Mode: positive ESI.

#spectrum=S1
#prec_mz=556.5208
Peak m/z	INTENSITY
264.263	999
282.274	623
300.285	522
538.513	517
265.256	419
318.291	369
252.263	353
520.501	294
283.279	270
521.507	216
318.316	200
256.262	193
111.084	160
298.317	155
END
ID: Neutral losses: H2O to 538.513, 2 H2O to 520.501. RT 12.4 min.

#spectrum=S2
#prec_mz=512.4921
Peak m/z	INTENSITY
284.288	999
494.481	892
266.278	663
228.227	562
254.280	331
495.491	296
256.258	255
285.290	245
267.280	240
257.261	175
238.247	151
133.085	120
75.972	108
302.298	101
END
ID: Neutral losses: H2O to 494.481. RT 12.5 min.

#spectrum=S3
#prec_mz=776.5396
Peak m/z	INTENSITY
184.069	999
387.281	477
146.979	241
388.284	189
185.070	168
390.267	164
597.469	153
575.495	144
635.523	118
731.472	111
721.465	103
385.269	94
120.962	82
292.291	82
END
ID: Ion formula probably C41H79NO10P+. Class: Glycerophospholipids. (p = 0.59). RT 12.5 min.
Peak formulas, by exact mass: 385.269: C18H42O6P+; 597.469: C35H65O7+; 635.523: C39H71O6+

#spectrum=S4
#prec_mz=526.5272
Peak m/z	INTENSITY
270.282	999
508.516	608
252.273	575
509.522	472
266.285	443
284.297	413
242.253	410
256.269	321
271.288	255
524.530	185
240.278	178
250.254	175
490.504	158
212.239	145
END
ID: Neutral losses: H2O to 508.516, 2 H2O to 490.504. RT 12.7 min.

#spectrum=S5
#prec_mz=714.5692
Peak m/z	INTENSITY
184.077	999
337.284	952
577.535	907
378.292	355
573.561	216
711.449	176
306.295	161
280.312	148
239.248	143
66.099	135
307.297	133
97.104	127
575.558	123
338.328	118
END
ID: Unknown. RT 12.8 min.

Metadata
Species: Homo sapiens
MS platform: maXis
Study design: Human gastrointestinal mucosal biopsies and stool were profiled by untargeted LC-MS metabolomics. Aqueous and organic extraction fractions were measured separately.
Method: organic extract, maXis
Material: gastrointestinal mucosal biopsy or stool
Project: Human dataset
Keywords: Human, Gastrointestinal tract
